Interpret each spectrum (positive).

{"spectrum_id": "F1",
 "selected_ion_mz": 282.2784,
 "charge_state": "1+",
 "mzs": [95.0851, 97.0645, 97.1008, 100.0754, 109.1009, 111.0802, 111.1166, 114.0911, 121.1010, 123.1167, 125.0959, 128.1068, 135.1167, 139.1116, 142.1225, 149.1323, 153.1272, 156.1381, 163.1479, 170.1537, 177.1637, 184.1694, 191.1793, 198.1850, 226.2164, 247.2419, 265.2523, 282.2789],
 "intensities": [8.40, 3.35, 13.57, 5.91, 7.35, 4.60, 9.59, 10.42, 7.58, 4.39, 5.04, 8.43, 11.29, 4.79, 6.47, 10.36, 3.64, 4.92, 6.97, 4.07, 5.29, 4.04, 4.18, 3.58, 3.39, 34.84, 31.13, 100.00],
 "annotation": ["C7H11+", "C6H9O+", "C7H13+", "C5H10NO+", "C8H13+", "C7H11O+", "C8H15+", "C6H12NO+", "C9H13+", "C9H15+", "C8H13O+", "C7H14NO+", "C10H15+", "C9H15O+", "C8H16NO+", "C11H17+", "C10H17O+", "C9H18NO+", "", "C10H20NO+", "", "C11H22NO+ (C7H14 lost)", "", "C12H24NO+ (C6H12 lost)", "C14H28NO+ (C4H8 lost)", "C18H31+ (H2O + NH3 lost)", "C18H33O+ (NH3 lost)", "C18H36NO+ precursor"]}
-> Tentatively the lipid FA 18:1 amide (C18H35NO, [M+H]+). RT 37.6 min.

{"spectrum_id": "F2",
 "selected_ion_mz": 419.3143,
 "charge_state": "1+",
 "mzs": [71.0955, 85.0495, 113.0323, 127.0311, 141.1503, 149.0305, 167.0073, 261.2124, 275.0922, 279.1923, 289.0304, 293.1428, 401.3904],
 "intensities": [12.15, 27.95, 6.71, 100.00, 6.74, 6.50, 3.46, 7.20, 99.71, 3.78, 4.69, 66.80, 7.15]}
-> The ion is C26H43O4+. A better scan would help confirm this. Much of the strong signal is not assigned to this ion. RT 37.6 min.

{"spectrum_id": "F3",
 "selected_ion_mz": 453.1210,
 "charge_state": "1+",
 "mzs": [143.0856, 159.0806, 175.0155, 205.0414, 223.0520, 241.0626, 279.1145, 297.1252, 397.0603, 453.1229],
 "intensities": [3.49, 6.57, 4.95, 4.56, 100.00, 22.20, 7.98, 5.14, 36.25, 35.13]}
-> Neutral losses: C4H8 to 397.0603. Candidate ion formulas, none certain: C21H27O7P2+ (100% of fragment height). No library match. RT 37.3 min.

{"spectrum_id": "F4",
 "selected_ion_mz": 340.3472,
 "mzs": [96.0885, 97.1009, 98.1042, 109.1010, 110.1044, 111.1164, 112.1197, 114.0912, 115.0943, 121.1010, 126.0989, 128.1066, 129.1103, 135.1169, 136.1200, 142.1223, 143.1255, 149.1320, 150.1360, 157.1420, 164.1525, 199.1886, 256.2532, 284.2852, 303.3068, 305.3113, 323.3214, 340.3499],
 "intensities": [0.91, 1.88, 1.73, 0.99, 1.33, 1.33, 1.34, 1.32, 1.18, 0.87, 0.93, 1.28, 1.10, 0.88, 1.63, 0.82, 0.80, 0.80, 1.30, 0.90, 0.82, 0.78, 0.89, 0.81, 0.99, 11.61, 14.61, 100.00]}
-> Neutral losses: NH3 to 323.3214, H2O + NH3 to 305.3113. Fragments with one fitting formula: 135.1169 C10H15+, 128.1066 C7H14NO+, 121.1010 C9H13+, 114.0912 C6H12NO+, 111.1164 C8H15+, 109.1010 C8H13+, 97.1009 C7H13+. Formula: undetermined. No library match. RT 37.5 min.

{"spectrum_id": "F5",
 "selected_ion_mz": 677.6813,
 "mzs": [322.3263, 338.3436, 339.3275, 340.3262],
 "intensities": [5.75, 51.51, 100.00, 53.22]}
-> Ion formula probably C44H87N2O2+. What was isolated is the M+2 isotope of that ion. RT 37.7 min.

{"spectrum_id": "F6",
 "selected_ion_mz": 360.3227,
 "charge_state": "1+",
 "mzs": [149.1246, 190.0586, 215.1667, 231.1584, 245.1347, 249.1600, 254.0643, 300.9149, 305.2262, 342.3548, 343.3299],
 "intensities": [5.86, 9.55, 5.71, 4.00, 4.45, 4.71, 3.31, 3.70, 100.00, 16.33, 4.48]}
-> The ion is C22H43NNaO+. Another ion of the same compound would help confirm this. Much of the strong signal is not assigned to this ion. RT 37.4 min.

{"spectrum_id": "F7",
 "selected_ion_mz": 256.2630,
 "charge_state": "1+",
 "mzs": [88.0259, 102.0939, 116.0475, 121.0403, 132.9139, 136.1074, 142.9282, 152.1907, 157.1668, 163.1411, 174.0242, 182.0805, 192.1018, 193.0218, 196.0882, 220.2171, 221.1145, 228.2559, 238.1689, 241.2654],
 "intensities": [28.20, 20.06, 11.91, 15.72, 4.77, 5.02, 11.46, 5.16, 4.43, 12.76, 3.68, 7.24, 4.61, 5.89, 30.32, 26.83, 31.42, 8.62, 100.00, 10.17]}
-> Ion formula probably C16H34NO+. A better scan would help confirm this. Much of the strong signal is not assigned to this ion. RT 37.6 min.

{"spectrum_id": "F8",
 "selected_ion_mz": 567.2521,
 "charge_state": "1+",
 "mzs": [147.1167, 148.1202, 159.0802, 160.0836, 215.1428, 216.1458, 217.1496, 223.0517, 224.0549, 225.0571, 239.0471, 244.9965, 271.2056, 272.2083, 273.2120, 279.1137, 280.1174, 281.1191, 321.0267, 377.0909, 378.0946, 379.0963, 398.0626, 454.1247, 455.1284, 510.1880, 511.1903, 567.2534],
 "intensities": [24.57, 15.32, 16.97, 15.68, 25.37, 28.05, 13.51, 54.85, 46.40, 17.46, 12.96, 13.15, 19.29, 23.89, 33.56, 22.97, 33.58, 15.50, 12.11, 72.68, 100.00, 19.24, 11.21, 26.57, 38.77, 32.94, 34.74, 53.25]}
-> Neutral losses: C4H8 to 511.1903. Fragments with one fitting formula: 147.1167 C11H15+. Formula: undetermined. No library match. RT 37.2 min.

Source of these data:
Sample origin: Homo sapiens
Mass spectrometer: LTQ Orbitrap Velos
Sample: time: 18 hours; treatment: mock infection; material: Calu-3 2B4 cells; method: lipidomics, positive mode
Project: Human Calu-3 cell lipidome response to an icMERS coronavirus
